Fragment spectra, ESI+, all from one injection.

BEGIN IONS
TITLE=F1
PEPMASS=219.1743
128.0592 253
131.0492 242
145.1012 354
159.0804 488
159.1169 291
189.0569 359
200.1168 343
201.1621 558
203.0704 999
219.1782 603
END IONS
Ion formula C15H23O+; adduct and structure open. RT 159 s.

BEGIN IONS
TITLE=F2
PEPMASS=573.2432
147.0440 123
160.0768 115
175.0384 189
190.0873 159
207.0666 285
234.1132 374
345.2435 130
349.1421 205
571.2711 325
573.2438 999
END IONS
Tentative composition C29H37N2O10+. A better scan would help confirm this. RT 145 s.

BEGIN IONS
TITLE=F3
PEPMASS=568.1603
162.0241 160 C8H6N2S+•
175.0385 164 C10H7O3+
179.0474 541
207.0651 160 C11H11O4+
219.0640 999 C12H11O4+
220.0671 148
261.0732 183 C18H13S+
308.0915 633
439.1136 246 C22H19N2O8+
568.1609 331
END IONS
C24H30N3O11S+; most likely C24H29N3O11S as [M+H]+. No structure assigned. (p = 0.79). RT 127 s.
Structure candidates for C24H29N3O11S [M+H]+, most likely first: COc1cc2oc(=O)ccc2cc1C(SCC(NC(=O)CCC(N)C(=O)O)C(=O)NCC(=O)O)C(O)C(C)=O (10%); CC1(C)Oc2cc(O)c3ccc(=O)oc3c2C(SCC(NC(=O)CCC(N)C(=O)O)C(=O)NCC(=O)O)C1O (in silico) (9%); CC1(C)Oc2c(O)cc3ccc(=O)oc3c2C(SCC(NC(=O)CCC(N)C(=O)O)C(=O)NCC(=O)O)C1O (in silico) (3%); none of these (78%)

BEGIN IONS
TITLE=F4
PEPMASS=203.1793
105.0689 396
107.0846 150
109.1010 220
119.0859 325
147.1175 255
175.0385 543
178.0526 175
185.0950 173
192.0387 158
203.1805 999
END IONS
Ion formula C15H23+; adduct and structure open. RT 124 s.

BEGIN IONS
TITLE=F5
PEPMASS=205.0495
121.0669 40
147.0436 137 C9H7O2+ loss of C2H2O2
149.0239 48 C8H5O3+ loss of C3H4O
160.0167 52
161.0232 83 C9H5O3+ loss of C2H4O
162.0313 135 C9H6O3+•
175.0388 359 C10H7O3+ loss of CH2O
176.0419 65
190.0298 44
205.0495 999 precursor
END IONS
Ion formula C11H9O4+; adduct and structure open. A better scan would help confirm this. (p = 0.91). RT 140 s.

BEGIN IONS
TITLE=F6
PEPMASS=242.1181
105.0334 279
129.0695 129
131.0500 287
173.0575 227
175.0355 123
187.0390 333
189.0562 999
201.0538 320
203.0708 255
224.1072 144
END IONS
Ion formula C15H16NO2+; adduct and structure open. RT 155 s.

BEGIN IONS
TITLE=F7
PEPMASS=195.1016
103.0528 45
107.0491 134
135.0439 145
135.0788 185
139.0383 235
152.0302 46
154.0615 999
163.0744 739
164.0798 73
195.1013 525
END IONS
Neutral losses: CH4O to 163.0744, C4H8 to 139.0383. Tentative formulas, best first: C11H15O3+ (52% of fragment height). The first would be C11H14O3 as [M+H]+. Under C11H15O3+: peaks explained: 163.0744 C10H11O2+, 139.0383 C7H7O3+, 135.0439 C8H7O2+, 107.0491 C7H7O+. RT 168 s.

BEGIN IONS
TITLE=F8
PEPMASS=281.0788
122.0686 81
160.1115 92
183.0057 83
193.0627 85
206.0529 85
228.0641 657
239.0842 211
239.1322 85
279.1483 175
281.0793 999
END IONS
Tentative composition C15H14NaO4+. A better scan would help confirm this. RT 174 s.

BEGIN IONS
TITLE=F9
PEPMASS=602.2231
81.0319 45
175.0630 115 C10H9NO2+•
189.0774 50
190.0853 157 C11H12NO2+
232.0966 106 C13H14NO3+
234.1121 999 C13H16NO3+
235.1154 132
349.1405 49
396.1616 81
602.2244 514 precursor
END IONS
Tentative composition C30H36NO12+. (p = 0.65). RT 141 s.

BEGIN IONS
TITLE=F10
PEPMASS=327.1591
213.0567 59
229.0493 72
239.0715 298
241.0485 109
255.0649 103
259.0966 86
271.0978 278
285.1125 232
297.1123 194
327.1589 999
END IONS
Ion formula C20H23O4+; adduct and structure open. A better scan would help confirm this. RT 156 s.

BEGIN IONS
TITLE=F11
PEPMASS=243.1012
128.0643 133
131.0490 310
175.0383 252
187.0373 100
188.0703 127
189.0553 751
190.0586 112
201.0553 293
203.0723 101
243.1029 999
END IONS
Neutral losses: C4H8 to 187.0373, C5H8 to 175.0383. RT 158 s.

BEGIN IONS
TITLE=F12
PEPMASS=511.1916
247.0974 50
251.0685 180 C14H12NaO3+
281.0789 369 C15H14NaO4+
282.0880 68 C17H14O4+•
299.0900 70 C17H15O5+
397.1619 124 C21H26NaO6+
415.1708 76 C21H28NaO7+ loss of C5H4O2
467.1974 47
493.1842 101 C26H30NaO8+ loss of H2O
511.1933 999 precursor
END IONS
Tentative composition C26H32NaO9+. A better scan would help confirm this. (p = 0.80). RT 150 s.

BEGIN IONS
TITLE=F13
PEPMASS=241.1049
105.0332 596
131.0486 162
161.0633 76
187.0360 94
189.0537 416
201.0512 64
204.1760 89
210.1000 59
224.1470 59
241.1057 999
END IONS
Unassigned. RT 165 s.

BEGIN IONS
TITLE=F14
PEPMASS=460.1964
121.0644 175 C8H9O+
147.0441 368 C9H7O2+
152.1077 109 C9H14NO+
178.0847 66
229.0861 167 C14H13O3+
230.0886 67
298.1437 999 C18H20NO3+
299.1467 141
379.6680 73
460.1968 317 precursor
END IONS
C24H30NO8+; most likely C24H29NO8 as [M+H]+. No structure assigned. A better scan would help confirm this. (p = 0.92). RT 158 s.
Structure candidates for C24H29NO8 [M+H]+, most likely first: CN(CCc1ccc(OC2OC(CO)C(O)C(O)C2O)cc1)C(=O)C=Cc1ccc(O)cc1 (in silico) (17%); none of these (83%)

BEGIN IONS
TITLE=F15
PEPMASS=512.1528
245.0802 242 C14H13O4+
251.0675 241 C14H12NaO3+
253.0486 204 C15H9O4+
259.0956 188 C15H15O4+
281.0791 418
282.0825 205
426.1536 114 C23H24NO7+ loss of CH3NaO3
427.1575 392
468.1642 203
512.1537 999 precursor
END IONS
C24H27NNaO10+; most likely C24H27NO10 as [M+Na]+. No structure assigned. A better scan would help confirm this. (p = 0.77). RT 176 s.

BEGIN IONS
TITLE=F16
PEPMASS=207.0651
91.0515 38
119.0496 213 C8H7O+ loss of C3H4O3
134.0337 40
147.0450 306
148.0487 49
164.0475 39
175.0382 817 C10H7O3+ loss of CH4O
176.0405 143
179.0707 83 C10H11O3+ loss of CO
207.0646 999 precursor
END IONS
Ion formula C11H11O4+; adduct and structure open. A better scan would help confirm this. (p = 0.98). RT 137 s.

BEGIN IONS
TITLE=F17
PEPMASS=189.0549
116.0611 30
131.0489 429 C9H7O+ loss of C2H2O2
133.0656 40
144.0354 30
157.0676 37
159.0500 49
166.0755 29
168.1296 29
177.0628 33
189.0545 999 precursor
END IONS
C11H9O3+; most likely C11H8O3 as [M+H]+. No structure assigned. (p = 0.82). RT 173 s.

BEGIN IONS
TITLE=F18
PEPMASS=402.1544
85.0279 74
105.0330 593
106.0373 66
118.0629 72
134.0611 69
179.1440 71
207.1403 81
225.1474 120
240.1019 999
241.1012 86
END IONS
Neutral losses: C6H10O5 to 240.1019. Low-mass fragments fit 85.0279 C4H5O2+. RT 131 s.

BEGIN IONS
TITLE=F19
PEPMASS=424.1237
134.0584 68
176.0705 999 C10H10NO2+
177.0747 88
185.1150 33
188.0694 232 C11H10NO2+
242.1169 491 C15H16NO2+
243.1194 95
260.1279 141 C15H18NO3+
422.1806 430
424.1256 100 precursor
END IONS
C19H22NO10+; most likely C19H21NO10 as [M+H]+. No structure assigned. A better scan would help confirm this. (p = 0.81). RT 143 s.
Structure candidates for C19H21NO10 [M+H]+, most likely first: Cn1c(=O)cc(OC2OC(COC(=O)CC(=O)O)C(O)C(O)C2O)c2ccccc21 (in silico) (13%); none of these (87%)

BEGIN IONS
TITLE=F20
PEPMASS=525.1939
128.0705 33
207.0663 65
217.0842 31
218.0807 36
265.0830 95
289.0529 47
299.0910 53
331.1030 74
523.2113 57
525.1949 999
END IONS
Tentative composition C23H34NaO12+. A better scan would help confirm this. RT 166 s.

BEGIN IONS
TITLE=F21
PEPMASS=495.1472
175.0420 47
193.1593 43
229.0853 168 C14H13O3+
245.0834 49
265.0835 69 C15H14NaO3+
267.0919 40
391.1027 48 C19H19O9+
409.1096 372 C17H22NaO10+ loss of C4H6O2
410.1130 68
495.1475 999 precursor
END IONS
Tentative composition C21H28NaO12+. A better scan would help confirm this. (p = 0.69). RT 160 s.
Structure candidates for C21H28O12 [M+Na]+, most likely first: COc1cc(C=CC(=O)OCC2OC(OC(C)(C)C(=O)O)C(O)C(O)C2O)cc(OC)c1O (13%); none of these (87%)

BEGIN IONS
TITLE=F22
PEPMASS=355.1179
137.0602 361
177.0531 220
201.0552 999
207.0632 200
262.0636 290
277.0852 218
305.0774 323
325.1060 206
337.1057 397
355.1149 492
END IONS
Ion formula C20H19O6+; adduct and structure open. RT 164 s.

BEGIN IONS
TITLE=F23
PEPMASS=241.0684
105.0338 999 C7H5O+
131.0486 167 C9H7O+
173.0551 159
181.0471 172 C7H10NaO4+ loss of C2H4O2
187.0381 97
189.0544 405
190.0576 105
201.0586 147
203.0645 82
241.0669 939 precursor
END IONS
[M+Na]+ of C9H14O6; best candidate, uncertain: triacetin, CC(=O)OCC(COC(C)=O)OC(C)=O. A better scan would help confirm this. (p = 0.54). RT 136 s.
Structure candidates for C9H14O6 [M+Na]+, most likely first: triacetin, CC(=O)OCC(COC(C)=O)OC(C)=O (54%); dimethyl 3-acetyloxypentanedioate, COC(=O)CC(CC(=O)OC)OC(C)=O (3%); none of these (43%)

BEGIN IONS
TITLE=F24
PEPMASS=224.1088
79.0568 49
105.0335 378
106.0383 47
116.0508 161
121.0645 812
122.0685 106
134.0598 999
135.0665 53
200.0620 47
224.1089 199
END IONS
Low-mass fragments fit 121.0645 C8H9O+. RT 155 s.

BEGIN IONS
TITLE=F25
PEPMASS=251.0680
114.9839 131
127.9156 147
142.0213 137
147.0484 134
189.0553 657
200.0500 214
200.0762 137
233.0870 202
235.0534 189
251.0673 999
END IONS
Ion formula C14H12NaO3+; adduct and structure open. Another ion of the same compound would help confirm this. Much of the strong signal is not assigned to this ion. RT 157 s.

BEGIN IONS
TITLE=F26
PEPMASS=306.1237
130.0648 276 C9H8N+
148.0393 41 C8H6NO2+
177.0655 45 C9H9N2O2+
189.0587 43
222.0921 68
248.0941 39
249.1020 605 C16H13N2O+ loss of C2H3NO
250.1057 97
289.0547 35
306.1240 999 precursor
END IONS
C18H16N3O2+; most likely C18H15N3O2 as [M+H]+. No structure assigned. (p = 0.85). RT 149 s.

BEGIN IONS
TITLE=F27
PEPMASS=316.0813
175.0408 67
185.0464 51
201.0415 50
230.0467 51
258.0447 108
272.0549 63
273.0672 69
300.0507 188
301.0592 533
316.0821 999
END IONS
C16H14NO6+; most likely C16H13NO6 as [M+H]+. No structure assigned. RT 146 s.

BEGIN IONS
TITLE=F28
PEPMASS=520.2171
121.0648 286 C8H9O+
147.0437 172 C9H7O2+
152.1084 166
175.0386 455 C10H7O3+
177.0549 289 C10H9O3+
207.0648 999 C11H11O4+
243.1007 152 C15H15O3+
259.0981 702 C18H13NO+•
260.0994 150
520.2165 705 precursor
END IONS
C26H34NO10+; most likely C26H33NO10 as [M+H]+. No structure assigned. A better scan would help confirm this. (p = 0.89). RT 124 s.
Structure candidates for C26H33NO10 [M+H]+, most likely first: CNCCc1ccc(OC2OC(COC(=O)C=Cc3cc(OC)c(O)c(OC)c3)C(O)C(O)C2O)cc1 (in silico) (17%); none of these (83%)

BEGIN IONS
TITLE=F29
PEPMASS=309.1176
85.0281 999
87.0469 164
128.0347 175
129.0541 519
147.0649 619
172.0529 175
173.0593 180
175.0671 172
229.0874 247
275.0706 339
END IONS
Tentative composition C12H21O9+. RT 126 s.

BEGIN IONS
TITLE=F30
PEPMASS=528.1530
175.0372 270
203.0707 303 C12H11O3+
207.0655 329 C11H11O4+
245.0811 999 C14H13O4+
246.0831 143
267.0983 134
366.1031 184 C13H20NO11+
525.2253 166
526.2344 134
528.1570 274 precursor
END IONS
C23H30NO11S+; most likely C23H29NO11S as [M+H]+. No structure assigned. A better scan would help confirm this. (p = 0.75). RT 125 s.
Structure candidates for C23H29NO11S [M+H]+, most likely first: CC1(C)Oc2ccc3ccc(=O)oc3c2C(SCC(N)C(=O)O)C1OC1OC(CO)C(O)C(O)C1O (in silico) (14%); none of these (86%)

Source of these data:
Sample origin: Citrus sinensis
MS platform: maXis 4G
Preparation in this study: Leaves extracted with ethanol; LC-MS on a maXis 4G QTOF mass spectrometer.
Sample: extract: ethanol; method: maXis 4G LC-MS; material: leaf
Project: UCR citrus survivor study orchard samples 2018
